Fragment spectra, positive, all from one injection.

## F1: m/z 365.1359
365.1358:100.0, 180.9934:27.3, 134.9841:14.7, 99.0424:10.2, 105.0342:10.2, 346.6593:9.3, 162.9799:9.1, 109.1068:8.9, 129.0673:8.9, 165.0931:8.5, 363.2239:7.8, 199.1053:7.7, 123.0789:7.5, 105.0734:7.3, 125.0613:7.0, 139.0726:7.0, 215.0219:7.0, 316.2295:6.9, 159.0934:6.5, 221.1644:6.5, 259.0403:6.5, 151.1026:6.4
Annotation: Tentative composition C20H22NaO5+. This scan alone may not settle the call. Elutes at 268 s.

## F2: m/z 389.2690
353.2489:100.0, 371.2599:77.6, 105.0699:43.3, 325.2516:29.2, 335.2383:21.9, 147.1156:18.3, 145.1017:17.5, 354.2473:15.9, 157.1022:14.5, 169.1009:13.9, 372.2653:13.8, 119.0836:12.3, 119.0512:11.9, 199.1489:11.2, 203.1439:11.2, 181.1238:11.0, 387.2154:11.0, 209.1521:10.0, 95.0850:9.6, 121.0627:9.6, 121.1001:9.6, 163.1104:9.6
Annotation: Composition C24H37O4+; not identified further. Elutes at 269 s.

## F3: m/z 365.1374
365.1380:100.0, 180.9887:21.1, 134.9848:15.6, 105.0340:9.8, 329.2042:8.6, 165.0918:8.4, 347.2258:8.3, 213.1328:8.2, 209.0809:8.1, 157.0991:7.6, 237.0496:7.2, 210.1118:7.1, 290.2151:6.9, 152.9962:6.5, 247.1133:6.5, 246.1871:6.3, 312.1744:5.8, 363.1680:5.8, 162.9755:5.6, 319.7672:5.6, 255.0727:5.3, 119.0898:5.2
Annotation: No confident formula. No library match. Elutes at 270 s.

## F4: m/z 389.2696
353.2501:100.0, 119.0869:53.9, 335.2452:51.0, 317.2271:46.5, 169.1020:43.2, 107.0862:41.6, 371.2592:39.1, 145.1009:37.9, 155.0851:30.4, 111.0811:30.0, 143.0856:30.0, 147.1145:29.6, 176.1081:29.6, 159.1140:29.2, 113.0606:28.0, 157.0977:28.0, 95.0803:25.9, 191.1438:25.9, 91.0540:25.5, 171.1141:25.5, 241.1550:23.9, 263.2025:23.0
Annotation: Tentative composition C24H37O4+. Elutes at 271 s.

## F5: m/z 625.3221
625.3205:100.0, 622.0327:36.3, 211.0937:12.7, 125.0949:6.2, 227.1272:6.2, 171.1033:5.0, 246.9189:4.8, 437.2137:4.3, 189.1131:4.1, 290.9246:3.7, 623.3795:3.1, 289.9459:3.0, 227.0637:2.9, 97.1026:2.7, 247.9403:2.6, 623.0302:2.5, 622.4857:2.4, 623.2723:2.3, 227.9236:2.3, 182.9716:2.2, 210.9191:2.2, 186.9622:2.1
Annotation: Tentative composition C30H50NaO12+. This scan alone may not settle the call. Elutes at 271 s.

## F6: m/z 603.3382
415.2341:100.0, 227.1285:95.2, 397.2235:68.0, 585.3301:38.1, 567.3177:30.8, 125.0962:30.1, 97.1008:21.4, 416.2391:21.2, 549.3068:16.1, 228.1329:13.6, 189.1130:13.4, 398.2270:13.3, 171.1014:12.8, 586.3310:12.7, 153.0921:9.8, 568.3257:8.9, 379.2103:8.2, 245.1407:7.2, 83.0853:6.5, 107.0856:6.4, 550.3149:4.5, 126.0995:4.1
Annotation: Composition C30H51O12+; not identified further. Elutes at 271 s.

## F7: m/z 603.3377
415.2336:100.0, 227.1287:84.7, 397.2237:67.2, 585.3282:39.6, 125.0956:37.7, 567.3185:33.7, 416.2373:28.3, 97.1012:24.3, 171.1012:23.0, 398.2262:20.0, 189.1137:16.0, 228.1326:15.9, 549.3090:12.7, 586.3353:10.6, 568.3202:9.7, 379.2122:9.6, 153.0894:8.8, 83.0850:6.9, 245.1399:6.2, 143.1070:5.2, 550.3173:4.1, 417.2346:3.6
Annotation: Tentative composition C30H51O12+. This scan alone may not settle the call. Elutes at 272 s.

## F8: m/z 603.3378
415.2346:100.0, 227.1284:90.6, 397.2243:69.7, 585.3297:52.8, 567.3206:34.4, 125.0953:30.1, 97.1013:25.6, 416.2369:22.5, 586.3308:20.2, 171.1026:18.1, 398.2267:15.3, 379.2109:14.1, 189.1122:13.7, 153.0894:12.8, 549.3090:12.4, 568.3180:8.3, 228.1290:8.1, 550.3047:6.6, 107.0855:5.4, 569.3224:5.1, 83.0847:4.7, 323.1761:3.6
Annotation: Tentative composition C30H51O12+. This scan alone may not settle the call. Elutes at 273 s.

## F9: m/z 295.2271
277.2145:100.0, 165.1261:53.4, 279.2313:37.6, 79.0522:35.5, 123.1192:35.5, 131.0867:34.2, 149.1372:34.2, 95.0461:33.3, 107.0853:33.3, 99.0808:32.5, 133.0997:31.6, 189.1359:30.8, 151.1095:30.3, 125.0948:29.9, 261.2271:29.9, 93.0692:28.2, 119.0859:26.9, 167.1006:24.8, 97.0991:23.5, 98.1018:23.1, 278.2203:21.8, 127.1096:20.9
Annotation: Fragments with one fitting formula: 107.0853 C8H11+, 99.0808 C6H11O+. No confident formula. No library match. Elutes at 276 s.

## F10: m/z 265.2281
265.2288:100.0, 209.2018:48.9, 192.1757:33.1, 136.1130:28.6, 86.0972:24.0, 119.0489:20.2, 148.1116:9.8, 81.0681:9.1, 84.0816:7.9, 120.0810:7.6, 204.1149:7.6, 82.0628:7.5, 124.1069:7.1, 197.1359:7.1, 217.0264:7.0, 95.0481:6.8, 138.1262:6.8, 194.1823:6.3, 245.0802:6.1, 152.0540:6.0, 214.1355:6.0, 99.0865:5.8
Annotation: Fragments with one fitting formula: 148.1116 C10H14N+, 120.0810 C8H10N+. Possible markers: 120.0810 (phenylalanine immonium). No confident formula. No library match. Elutes at 276 s.

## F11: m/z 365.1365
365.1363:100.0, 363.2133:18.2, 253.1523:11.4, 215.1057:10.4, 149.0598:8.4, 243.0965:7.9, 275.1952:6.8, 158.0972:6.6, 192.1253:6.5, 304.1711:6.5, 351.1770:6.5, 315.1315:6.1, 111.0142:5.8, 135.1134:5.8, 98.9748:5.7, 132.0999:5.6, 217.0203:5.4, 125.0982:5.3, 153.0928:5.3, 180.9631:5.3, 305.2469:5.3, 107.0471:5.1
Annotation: Tentative composition C20H22NaO5+. Elutes at 276 s.

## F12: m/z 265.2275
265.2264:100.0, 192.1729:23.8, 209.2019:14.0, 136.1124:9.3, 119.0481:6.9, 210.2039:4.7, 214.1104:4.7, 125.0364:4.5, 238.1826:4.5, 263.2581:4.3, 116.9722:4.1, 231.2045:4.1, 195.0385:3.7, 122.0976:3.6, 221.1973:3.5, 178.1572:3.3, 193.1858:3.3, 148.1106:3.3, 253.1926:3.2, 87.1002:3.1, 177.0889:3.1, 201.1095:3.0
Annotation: Fragments with one fitting formula: 136.1124 C9H14N+. No confident formula. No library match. Elutes at 277 s.

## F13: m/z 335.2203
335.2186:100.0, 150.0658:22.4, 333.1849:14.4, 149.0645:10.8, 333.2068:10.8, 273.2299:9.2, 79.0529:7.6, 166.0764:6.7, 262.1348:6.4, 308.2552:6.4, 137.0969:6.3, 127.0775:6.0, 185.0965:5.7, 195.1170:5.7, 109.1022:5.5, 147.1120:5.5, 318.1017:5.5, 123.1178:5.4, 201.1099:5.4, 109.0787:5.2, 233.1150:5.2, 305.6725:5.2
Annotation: Tentative composition C18H32NaO4+. This scan alone may not settle the call. Elutes at 277 s.

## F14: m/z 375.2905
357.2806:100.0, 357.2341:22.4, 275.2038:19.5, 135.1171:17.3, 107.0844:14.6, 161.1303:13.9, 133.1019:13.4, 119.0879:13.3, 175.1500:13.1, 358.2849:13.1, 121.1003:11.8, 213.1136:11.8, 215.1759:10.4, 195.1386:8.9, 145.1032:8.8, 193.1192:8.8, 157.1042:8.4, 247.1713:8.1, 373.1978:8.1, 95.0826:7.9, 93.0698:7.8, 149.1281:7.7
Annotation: Tentative composition C24H39O3+. Elutes at 277 s.

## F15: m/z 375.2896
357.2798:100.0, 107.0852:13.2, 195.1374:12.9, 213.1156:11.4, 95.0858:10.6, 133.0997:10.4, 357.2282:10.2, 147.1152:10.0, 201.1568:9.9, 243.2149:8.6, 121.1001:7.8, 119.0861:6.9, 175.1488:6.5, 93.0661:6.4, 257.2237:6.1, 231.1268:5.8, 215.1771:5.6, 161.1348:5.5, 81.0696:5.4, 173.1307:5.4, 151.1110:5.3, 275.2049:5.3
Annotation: Composition C24H39O3+; not identified further. Elutes at 278 s.

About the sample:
Species: Homo sapiens
MS platform: maXis
Preparation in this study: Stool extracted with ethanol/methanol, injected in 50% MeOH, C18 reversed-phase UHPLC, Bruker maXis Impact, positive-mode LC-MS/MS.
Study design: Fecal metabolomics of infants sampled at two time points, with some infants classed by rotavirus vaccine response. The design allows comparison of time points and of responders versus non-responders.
Extract: ethanol extraction
Material: stool
Recent antibiotic use: <1 month
Study: CMI - UVA Fecal Metabolomics 10.11.2018
Tags: CMI, GNPS, Fecal, Metabolomics
